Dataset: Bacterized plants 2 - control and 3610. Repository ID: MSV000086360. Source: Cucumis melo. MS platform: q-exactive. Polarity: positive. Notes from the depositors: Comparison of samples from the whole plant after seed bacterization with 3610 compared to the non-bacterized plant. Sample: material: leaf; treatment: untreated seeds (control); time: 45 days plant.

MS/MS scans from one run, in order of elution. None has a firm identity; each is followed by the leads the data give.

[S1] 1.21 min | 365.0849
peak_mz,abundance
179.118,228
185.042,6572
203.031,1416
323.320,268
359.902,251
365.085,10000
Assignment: Losses from the precursor: C6H10O5 to 203.031. Ion C15H18NaO9+, likely [M+Na]+ of C15H18O9; structure open.
Ranked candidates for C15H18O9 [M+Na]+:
- Caffeic acid 3-glucoside, O=C(O)C=Cc1ccc(O)c(OC2OC(CO)C(O)C(O)C2O)c1, p=0.25
- Glucocaffeic acid, O=C(O)C=Cc1ccc(OC2OC(CO)C(O)C(O)C2O)c(O)c1, p=0.06
- O=C(O)C(=Cc1ccc(O)cc1)OC1OC(CO)C(O)C(O)C1O, p=0.04
- other, p=0.65

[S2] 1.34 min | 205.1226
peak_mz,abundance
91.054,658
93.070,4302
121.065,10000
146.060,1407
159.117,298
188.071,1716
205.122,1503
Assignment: Ion formula C13H17O2+; adduct and structure open. This scan alone may not settle the call.

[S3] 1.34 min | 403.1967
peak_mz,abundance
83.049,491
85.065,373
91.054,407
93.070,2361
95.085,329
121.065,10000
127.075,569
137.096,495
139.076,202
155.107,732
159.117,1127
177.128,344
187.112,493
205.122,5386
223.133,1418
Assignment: Losses from the precursor: C6H12O6 to 223.133. Ion C19H31O9+, likely [M+H]+ of C19H30O9; structure open.

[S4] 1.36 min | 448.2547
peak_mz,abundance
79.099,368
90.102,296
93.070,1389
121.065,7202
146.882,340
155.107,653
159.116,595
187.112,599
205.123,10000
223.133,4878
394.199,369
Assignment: Ion formula probably C21H38NO9+.

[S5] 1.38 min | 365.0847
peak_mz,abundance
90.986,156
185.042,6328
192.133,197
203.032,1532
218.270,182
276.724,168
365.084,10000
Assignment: Losses from the precursor: C6H10O5 to 203.032. [M+Na]+ of C15H18O9; a weak lead is Glucocaffeic acid, O=C(O)C=Cc1ccc(OC2OC(CO)C(O)C(O)C2O)c(O)c1 or something close to it.
Ranked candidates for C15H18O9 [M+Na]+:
- Caffeic acid hexoside, O=C(C=Cc1ccc(O)c(O)c1)OC1OC(CO)C(O)C(O)C1O, p=0.26
- Glucocaffeic acid, O=C(O)C=Cc1ccc(OC2OC(CO)C(O)C(O)C2O)c(O)c1, p=0.10
- Caffeic acid 3-glucoside, O=C(O)C=Cc1ccc(O)c(OC2OC(CO)C(O)C(O)C2O)c1, p=0.05
- O=C(O)C(=Cc1ccc(O)cc1)OC1OC(CO)C(O)C(O)C1O, p=0.03
- other, p=0.56

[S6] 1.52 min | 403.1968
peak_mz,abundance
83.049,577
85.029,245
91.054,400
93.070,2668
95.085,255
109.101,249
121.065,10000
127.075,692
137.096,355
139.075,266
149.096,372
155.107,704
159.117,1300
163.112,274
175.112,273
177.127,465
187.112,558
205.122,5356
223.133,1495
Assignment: Losses from the precursor: C6H12O6 to 223.133. Ion C19H31O9+, likely [M+H]+ of C19H30O9; structure open.

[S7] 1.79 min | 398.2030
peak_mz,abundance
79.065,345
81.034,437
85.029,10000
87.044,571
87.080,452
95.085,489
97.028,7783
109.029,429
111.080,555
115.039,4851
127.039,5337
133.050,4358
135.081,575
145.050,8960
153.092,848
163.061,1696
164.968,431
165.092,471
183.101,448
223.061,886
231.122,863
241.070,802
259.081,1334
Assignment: [M+NH4]+ of C16H28O10; a weak lead is C=C(C)CCOC1OC(COC2OCC(O)C(O)C2O)C(O)C(O)C1O or something close to it. Likely class: Fatty Acyls.
Ranked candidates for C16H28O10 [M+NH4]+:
- C=C(C)CCOC1OC(COC2OCC(O)C(O)C2O)C(O)C(O)C1O, p=0.08
- C=C(C)CCOC1OC(COC2OC(CO)C(O)C2O)C(O)C(O)C1O, p=0.05
- CCC=CCOC1OC(COC2OCC(O)C(O)C2O)C(O)C(O)C1O, p=0.05
- other, p=0.82

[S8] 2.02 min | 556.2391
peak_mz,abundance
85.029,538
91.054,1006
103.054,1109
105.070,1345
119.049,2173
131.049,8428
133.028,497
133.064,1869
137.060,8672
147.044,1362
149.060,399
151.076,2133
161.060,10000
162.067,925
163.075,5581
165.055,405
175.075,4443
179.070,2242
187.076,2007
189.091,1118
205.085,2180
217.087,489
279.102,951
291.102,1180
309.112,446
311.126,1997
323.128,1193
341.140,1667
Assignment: [M+NH4]+ of C26H34O12; a weak lead is COc1cc(C(OC2OC(CO)C(O)C(O)C2O)C(CO)Oc2ccc(C=CCO)cc2OC)ccc1O or something close to it.
Ranked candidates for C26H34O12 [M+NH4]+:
- Citrusin A, COc1cc(C=CCO)ccc1OC(CO)C(O)c1ccc(OC2OC(CO)C(O)C(O)C2O)c(OC)c1, p=0.30
- COc1ccc(C(OC2OC(CO)C(O)C(O)C2O)C(CO)Oc2ccc(C=CCO)cc2OC)cc1O, p=0.13
- COc1cc(C(OC2OC(CO)C(O)C(O)C2O)C(CO)Oc2ccc(C=CCO)cc2OC)ccc1O, p=0.11
- COc1cc(C(O)C(CO)Oc2ccc(C=CCOC3OC(CO)C(O)C(O)C3O)cc2OC)ccc1O, p=0.07
- COc1cc(C(O)C(COC2OC(CO)C(O)C(O)C2O)Oc2ccc(C=CCO)cc2OC)ccc1O, p=0.07
- other, p=0.32

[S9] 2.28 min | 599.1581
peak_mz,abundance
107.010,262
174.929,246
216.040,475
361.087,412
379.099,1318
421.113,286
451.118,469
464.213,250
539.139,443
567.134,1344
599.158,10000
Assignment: Ion C24H32NaO16+, likely [M+Na]+ of C24H32O16; structure open.

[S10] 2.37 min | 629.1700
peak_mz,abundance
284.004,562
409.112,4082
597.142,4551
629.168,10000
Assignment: Ion formula probably C25H34NaO17+.

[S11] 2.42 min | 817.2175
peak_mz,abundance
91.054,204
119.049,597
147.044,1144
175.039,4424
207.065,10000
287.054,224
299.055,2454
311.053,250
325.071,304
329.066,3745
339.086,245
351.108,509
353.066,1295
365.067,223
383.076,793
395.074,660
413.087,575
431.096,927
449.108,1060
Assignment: [M+H]+ of C38H40O20; a weak lead is 7-O-(6-sinapoylglucosyl)isoorientin, COc1cc(C=CC(=O)OCC2OC(Oc3cc4oc(-c5ccc(O)c(O)c5)cc(=O)c4c(O)c3C3OC(CO)C(O)C(O)C3O)C(O)C(O)C2O)cc(OC)c1O or something close to it. Likely class: Flavonoids.
Ranked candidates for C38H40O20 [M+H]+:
- 7-O-(6-sinapoylglucosyl)isoorientin, COc1cc(C=CC(=O)OCC2OC(Oc3cc4oc(-c5ccc(O)c(O)c5)cc(=O)c4c(O)c3C3OC(CO)C(O)C(O)C3O)C(O)C(O)C2O)cc(OC)c1O, p=0.27
- other, p=0.73

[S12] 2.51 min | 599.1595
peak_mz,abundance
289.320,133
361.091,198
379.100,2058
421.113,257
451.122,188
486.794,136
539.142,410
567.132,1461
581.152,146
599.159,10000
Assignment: Losses from the precursor: CH4O to 567.132. Ion C24H32NaO16+, likely [M+Na]+ of C24H32O16; structure open.

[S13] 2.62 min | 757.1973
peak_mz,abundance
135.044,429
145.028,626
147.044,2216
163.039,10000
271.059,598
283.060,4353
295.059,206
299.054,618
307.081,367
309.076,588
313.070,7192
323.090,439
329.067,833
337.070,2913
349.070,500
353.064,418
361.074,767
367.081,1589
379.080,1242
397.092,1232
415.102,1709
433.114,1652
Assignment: [M+H]+ of C36H36O18; a weak lead is O=C(C=Cc1ccc(O)c(O)c1)OCC1OC(OC2C(c3c(O)cc4oc(-c5ccc(O)cc5)cc(=O)c4c3O)OC(CO)C(O)C2O)C(O)C(O)C1O or something close to it. Likely class: Flavonoids.
Ranked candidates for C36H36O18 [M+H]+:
- O=C(C=Cc1ccc(O)c(O)c1)OCC1OC(OC2C(c3c(O)cc4oc(-c5ccc(O)cc5)cc(=O)c4c3O)OC(CO)C(O)C2O)C(O)C(O)C1O, p=0.23
- Isovitexin 7-O-(6'''-caffeoyl)-glucopyranoside, O=C(C=Cc1ccc(O)c(O)c1)OCC1OC(Oc2cc3oc(-c4ccc(O)cc4)cc(=O)c3c(O)c2C2OC(CO)C(O)C(O)C2O)C(O)C(O)C1O, p=0.08
- other, p=0.69

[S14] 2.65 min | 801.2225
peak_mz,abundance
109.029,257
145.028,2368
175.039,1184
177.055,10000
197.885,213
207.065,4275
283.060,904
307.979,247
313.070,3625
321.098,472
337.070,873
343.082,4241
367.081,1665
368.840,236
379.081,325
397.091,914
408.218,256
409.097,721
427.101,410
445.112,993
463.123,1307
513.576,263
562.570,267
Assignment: [M+H]+ of C38H40O19; a weak lead is 6'''-O-Sinapoylsaponarin, COc1cc(C=CC(=O)OCC2OC(Oc3cc4oc(-c5ccc(O)cc5)cc(=O)c4c(O)c3C3OC(CO)C(O)C(O)C3O)C(O)C(O)C2O)cc(OC)c1O or something close to it. Likely class: Flavonoids.
Ranked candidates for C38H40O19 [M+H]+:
- 6'''-O-Sinapoylsaponarin, COc1cc(C=CC(=O)OCC2OC(Oc3cc4oc(-c5ccc(O)cc5)cc(=O)c4c(O)c3C3OC(CO)C(O)C(O)C3O)C(O)C(O)C2O)cc(OC)c1O, p=0.14
- 2''-O-(6-sinapoylglucosyl)isovitexin, COc1cc(C=CC(=O)OCC2OC(OC3C(c4c(O)cc5oc(-c6ccc(O)cc6)cc(=O)c5c4O)OC(CO)C(O)C3O)C(O)C(O)C2O)cc(OC)c1O, p=0.09
- other, p=0.77

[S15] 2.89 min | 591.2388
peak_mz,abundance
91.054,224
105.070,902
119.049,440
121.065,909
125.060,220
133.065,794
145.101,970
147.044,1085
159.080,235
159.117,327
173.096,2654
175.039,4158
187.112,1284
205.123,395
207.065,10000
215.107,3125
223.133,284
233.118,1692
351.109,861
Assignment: Fragments with one fitting formula: 145.101 C11H13+, 121.065 C8H9O+, 105.070 C8H9+. Formula candidates: C37H35O7+, score 0.59; C25H39N2O14+, score 0.21. Top candidate: [M+H]+ of C37H34O7.

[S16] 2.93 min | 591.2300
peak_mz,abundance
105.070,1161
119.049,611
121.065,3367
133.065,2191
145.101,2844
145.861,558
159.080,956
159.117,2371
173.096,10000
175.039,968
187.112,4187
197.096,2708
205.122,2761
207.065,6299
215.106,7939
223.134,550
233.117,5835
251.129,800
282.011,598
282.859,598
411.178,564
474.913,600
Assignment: Fragments with one fitting formula: 159.117 C12H15+, 145.101 C11H13+, 121.065 C8H9O+, 105.070 C8H9+. Formula candidates: C26H39O15+, score 0.68. Top candidate: [M+H]+ of C26H38O15.

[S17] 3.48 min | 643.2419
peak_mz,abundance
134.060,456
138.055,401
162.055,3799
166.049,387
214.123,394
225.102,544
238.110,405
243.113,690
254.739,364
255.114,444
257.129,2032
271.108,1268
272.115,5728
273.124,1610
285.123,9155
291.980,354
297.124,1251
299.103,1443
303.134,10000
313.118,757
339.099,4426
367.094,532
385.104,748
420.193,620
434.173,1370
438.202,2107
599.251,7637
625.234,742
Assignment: Losses from the precursor: CO2 to 599.251. Formula candidates: C37H36N2NaO7+, score 0.24.

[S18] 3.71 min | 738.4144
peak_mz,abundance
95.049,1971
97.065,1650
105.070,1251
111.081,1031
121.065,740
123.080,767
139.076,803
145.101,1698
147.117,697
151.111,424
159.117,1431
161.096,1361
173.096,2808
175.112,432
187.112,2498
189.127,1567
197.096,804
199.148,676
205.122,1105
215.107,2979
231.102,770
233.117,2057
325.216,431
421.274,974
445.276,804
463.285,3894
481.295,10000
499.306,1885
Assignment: Fragments with one fitting formula: 159.117 C12H15+, 145.101 C11H13+, 139.076 C8H11O2+, 123.080 C8H11O+, 111.081 C7H11O+, 105.070 C8H9+, 97.065 C6H9O+, 95.049 C6H7O+.

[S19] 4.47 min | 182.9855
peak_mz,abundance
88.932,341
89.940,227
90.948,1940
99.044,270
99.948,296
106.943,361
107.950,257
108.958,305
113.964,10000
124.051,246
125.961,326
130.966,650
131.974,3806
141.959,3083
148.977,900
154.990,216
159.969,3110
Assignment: Reads as inorganic or metal-containing ion.
